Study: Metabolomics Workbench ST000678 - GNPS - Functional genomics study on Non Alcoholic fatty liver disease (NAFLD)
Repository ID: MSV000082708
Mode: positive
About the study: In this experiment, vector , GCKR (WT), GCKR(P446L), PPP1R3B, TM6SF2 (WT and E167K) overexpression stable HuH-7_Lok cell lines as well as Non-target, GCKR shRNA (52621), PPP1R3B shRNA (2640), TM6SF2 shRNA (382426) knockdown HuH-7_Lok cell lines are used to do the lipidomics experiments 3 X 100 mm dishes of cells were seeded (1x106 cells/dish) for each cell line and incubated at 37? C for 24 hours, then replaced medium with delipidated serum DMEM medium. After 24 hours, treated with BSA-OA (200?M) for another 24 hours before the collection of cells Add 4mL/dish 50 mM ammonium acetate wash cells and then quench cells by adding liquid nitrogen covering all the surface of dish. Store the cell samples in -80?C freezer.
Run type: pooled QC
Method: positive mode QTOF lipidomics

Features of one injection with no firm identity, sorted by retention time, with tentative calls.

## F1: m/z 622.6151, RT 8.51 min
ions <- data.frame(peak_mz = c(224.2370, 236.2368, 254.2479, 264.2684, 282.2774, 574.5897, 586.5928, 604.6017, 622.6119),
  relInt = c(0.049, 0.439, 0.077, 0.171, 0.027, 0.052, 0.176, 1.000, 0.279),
  ann = c("C15H30N+", "C16H30N+", "C16H32NO+", "C18H34N+", NA, "C39H76NO+ (CH4O2 lost)", "C40H76NO+ (2 H2O lost)", "C40H78NO2+ (H2O lost)", "precursor"))
Likely the lipid Cer 40:1;O2 (C40H79NO3, [M+H]+). (p = 0.70)

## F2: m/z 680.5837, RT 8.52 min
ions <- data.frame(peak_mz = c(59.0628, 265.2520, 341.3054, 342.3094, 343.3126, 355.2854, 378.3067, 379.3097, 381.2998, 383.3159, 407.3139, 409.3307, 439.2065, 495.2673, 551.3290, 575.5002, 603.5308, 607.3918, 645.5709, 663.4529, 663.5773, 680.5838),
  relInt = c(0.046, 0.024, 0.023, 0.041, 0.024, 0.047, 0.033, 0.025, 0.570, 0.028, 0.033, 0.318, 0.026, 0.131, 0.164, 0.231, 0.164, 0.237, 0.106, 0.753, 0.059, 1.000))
Ion formula C41H78NO6+; adduct and structure open.

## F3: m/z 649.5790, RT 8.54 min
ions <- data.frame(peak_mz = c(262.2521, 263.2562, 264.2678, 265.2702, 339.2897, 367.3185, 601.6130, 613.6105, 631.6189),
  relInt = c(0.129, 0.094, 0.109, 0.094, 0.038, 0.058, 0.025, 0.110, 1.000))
Tentative composition C41H77O5+. Another ion of the same compound would help confirm this. Some main peaks are unassigned, so the spectrum may be mixed.

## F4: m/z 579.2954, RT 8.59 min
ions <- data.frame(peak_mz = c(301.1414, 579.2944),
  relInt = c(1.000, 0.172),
  ann = c("C16H22NaO4+", "precursor"))
Tentative composition C32H44NaO8+. (p = 0.82)

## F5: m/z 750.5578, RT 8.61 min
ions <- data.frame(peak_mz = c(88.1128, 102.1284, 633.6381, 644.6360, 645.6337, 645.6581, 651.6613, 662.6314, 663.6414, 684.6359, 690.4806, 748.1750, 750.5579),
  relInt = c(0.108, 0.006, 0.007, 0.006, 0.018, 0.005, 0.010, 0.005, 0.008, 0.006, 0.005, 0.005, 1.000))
Small ions: 102.1284 C6H16N+, 88.1128 C5H14N+. No formula scored well. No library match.

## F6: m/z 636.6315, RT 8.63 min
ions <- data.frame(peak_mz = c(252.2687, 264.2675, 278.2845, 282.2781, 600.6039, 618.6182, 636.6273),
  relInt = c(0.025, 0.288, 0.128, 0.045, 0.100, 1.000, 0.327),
  ann = c(NA, "C18H34N+", "C19H36N+", "C18H36NO+", NA, "C41H80NO2+ (H2O lost)", "precursor"))
A weak lead: Cer 41:1;O2, C41H81NO3, [M+H]+. (p = 0.55)

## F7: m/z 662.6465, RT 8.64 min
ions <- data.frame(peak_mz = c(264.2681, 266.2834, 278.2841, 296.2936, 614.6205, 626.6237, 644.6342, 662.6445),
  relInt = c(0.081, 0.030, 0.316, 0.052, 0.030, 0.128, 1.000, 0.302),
  ann = c("C18H34N+", NA, "C19H36N+", "C19H38NO+", NA, "C43H80NO+ (2 H2O lost)", "C43H82NO2+ (H2O lost)", "precursor"))
A weak lead: Cer 43:2;O2, C43H83NO3, [M+H]+. (p = 0.59)

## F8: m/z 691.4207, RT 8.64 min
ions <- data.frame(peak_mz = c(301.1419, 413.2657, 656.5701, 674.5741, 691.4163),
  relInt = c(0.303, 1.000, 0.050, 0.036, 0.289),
  ann = c(NA, "C24H38NaO4+", NA, NA, "precursor"))
Ion C40H60NaO8+, likely [M+Na]+ of C40H60O8; structure open. (p = 0.75)

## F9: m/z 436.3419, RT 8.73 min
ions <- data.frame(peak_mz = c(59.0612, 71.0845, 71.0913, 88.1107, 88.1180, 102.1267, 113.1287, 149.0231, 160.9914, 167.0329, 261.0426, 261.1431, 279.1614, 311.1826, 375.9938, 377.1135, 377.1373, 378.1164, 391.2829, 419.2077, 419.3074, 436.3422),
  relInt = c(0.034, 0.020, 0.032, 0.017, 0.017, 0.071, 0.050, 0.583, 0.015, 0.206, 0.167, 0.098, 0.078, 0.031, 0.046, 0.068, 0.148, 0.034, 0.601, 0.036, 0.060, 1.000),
  ann = c(NA, NA, NA, NA, NA, NA, NA, "C8H5O3+", NA, "C8H7O4+", NA, NA, NA, NA, NA, NA, NA, NA, "C24H39O4+ (C2H7N lost)", NA, NA, "precursor"))
Likely Diisononyl phthalate, CC(C)CCCCCCOC(=O)c1ccccc1C(=O)OCCCCCCC(C)C or a close isomer (C26H42O4, [M+NH4]+). Class: Benzene and substituted derivatives. This scan alone may not settle the call. (p = 0.70).
Candidates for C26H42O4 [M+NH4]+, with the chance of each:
- Diisononyl phthalate, CC(C)CCCCCCOC(=O)c1ccccc1C(=O)OCCCCCCC(C)C, p=70%
- Bis(3,5,5-trimethylhexyl) phthalate, CC(CCOC(=O)c1ccccc1C(=O)OCCC(C)CC(C)(C)C)CC(C)(C)C, p=6%
- Dinonyl phthalate, CCCCCCCCCOC(=O)c1ccccc1C(=O)OCCCCCCCCC, p=3%
- none of these, p=21%

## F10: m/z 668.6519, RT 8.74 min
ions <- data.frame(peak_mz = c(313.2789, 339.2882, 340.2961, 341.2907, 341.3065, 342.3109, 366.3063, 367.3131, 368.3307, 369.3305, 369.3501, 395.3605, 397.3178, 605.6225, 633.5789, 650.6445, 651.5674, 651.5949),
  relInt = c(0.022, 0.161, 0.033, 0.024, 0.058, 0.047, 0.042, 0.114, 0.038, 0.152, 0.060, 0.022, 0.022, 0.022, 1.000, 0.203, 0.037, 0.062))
Ion formula C42H86NO4+; adduct and structure open.

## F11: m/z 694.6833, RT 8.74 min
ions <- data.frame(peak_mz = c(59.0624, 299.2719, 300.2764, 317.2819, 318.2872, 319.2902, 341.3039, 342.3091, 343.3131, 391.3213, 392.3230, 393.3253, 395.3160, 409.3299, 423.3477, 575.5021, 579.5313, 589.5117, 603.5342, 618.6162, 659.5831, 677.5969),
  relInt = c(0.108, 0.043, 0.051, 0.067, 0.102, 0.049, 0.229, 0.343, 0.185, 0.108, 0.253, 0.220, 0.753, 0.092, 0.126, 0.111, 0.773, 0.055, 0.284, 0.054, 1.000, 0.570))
Likely inorganic or metal-containing ion. This scan alone may not settle the call. (p = 0.78)

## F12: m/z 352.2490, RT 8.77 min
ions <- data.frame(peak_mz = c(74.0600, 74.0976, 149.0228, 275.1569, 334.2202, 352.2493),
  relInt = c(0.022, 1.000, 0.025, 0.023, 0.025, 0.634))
Ion formula C20H34NO4+; adduct and structure open. This scan alone may not settle the call.

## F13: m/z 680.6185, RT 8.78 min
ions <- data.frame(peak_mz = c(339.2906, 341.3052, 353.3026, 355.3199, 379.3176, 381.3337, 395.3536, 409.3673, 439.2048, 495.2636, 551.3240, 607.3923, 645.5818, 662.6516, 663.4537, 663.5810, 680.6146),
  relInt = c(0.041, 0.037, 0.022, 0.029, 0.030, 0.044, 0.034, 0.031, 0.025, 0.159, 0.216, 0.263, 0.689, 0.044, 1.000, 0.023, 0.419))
Tentative composition C42H82NO5+. Some main peaks are unassigned, so the spectrum may be mixed.

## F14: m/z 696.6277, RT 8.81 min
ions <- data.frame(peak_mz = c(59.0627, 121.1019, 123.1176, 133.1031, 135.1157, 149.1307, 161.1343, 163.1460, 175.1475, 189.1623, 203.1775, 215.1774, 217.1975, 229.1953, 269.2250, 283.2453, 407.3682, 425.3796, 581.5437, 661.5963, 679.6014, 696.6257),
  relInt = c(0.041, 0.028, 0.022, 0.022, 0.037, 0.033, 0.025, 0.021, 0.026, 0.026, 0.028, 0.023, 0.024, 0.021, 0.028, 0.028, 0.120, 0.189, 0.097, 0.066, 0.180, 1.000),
  ann = c(NA, "C9H13+", "C9H15+", NA, NA, NA, NA, NA, "C13H19+", NA, NA, NA, NA, "C17H25+", "C20H29+", NA, "C30H47+", "C30H49O+", NA, NA, "C46H79O3+ (NH3 lost)", "precursor"))
Ion C46H82NO3+, likely [M+NH4]+ of C46H78O3; structure open. This scan alone may not settle the call. (p = 0.87)

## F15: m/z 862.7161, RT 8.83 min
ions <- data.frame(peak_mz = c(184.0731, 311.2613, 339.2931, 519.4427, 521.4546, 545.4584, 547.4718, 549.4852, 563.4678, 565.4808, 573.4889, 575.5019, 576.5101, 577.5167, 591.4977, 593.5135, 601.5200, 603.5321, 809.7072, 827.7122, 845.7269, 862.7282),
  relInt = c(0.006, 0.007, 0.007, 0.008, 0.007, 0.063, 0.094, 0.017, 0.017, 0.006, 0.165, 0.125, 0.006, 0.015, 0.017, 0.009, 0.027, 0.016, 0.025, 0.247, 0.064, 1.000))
Tentative composition C50H97NNaO8+. Another ion of the same compound would help confirm this.

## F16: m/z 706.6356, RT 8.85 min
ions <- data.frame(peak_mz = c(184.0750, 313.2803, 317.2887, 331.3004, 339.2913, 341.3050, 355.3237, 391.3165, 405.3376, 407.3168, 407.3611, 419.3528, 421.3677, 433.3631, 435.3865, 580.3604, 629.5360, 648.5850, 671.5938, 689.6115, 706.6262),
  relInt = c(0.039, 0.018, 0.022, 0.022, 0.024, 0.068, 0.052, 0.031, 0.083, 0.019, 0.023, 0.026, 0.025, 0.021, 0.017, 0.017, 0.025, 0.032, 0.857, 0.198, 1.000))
Tentative formulas, best first: C44H84NO5+ (60% of fragment height). The first would be C44H80O5 as [M+NH4]+. Assuming C44H84NO5+: fragments: 671.5938 C44H79O4+, 405.3376 C26H45O3+, 341.3050 C21H41O3+, 184.0750 C12H10NO+. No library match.

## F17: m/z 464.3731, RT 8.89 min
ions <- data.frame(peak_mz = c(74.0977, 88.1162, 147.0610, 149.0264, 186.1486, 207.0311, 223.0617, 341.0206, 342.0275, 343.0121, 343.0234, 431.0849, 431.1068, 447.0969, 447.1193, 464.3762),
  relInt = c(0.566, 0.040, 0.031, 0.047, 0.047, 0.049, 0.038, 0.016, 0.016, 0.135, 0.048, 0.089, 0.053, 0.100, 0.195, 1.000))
Tentative composition C28H50NO4+. This scan alone may not settle the call.

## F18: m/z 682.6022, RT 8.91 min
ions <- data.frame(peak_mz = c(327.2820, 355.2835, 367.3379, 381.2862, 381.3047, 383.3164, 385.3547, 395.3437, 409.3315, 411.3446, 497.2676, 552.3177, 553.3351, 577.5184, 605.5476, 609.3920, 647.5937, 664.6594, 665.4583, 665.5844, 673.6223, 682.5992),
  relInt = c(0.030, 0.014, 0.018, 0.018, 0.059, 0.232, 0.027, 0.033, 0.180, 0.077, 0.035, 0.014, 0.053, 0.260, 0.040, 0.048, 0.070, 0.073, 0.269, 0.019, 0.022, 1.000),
  ann = c(NA, "C21H39O4+", NA, NA, NA, "C23H43O4+", NA, NA, "C25H45O4+", "C25H47O4+", NA, NA, NA, "C37H69O4+ (C4H11NO2 lost)", "C39H73O4+ (C2H7NO2 lost)", NA, NA, NA, NA, NA, NA, "precursor"))
Ion formula C41H80NO6+; adduct and structure open. Class: Glycerolipids. (p = 0.98)

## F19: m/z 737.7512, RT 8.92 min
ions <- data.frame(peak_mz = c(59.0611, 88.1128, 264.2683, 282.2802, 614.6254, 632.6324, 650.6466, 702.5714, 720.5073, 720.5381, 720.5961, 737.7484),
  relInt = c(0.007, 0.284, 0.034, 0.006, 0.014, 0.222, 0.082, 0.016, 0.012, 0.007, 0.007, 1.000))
Small ions: 88.1128 C5H14N+. Tentative formulas, best first: C47H97N2O3+ (52% of fragment height). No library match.

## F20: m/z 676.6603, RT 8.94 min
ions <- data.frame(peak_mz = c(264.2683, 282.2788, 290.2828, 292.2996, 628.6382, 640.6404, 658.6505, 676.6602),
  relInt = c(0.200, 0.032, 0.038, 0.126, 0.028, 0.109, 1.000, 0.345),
  ann = c("C18H34N+", NA, NA, "C20H38N+", NA, "C44H82NO+ (2 H2O lost)", "C44H84NO2+ (H2O lost)", "precursor"))
A weak lead: Cer 44:2;O2, C44H85NO3, [M+H]+. (p = 0.99)

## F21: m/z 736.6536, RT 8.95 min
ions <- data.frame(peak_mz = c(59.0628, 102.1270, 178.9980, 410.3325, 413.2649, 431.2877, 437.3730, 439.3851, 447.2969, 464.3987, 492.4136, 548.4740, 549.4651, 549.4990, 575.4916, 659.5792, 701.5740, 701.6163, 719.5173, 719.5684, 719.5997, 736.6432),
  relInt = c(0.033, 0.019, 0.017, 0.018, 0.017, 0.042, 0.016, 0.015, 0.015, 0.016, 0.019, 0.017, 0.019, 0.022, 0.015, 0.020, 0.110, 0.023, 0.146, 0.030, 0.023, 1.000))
Neutral losses: H2O + NH3 to 701.6163. Small ions: 102.1270 C6H16N+. No formula scored well. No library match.

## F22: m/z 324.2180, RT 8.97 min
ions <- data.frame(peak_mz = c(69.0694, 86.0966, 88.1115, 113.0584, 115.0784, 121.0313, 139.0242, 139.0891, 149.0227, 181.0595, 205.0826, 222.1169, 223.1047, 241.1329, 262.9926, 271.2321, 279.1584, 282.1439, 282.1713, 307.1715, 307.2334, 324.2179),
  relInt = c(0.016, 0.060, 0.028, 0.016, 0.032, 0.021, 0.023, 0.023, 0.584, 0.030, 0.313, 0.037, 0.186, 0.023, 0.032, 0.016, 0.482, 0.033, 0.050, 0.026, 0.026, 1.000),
  ann = c(NA, NA, NA, NA, NA, NA, NA, NA, "C8H5O3+ (C10H25NO lost)", NA, NA, NA, NA, NA, NA, NA, "C16H23O4+ (C2H7N lost)", NA, "C15H24NO4+ (C3H6 lost)", NA, NA, "precursor"))
Tentative composition C18H30NO4+. This spectrum alone may not be enough to confirm it. (p = 0.54).
Candidates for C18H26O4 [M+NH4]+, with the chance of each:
- Dipentyl phthalate, CCCCCOC(=O)c1ccccc1C(=O)OCCCCC, p=17%
- none of these, p=83%
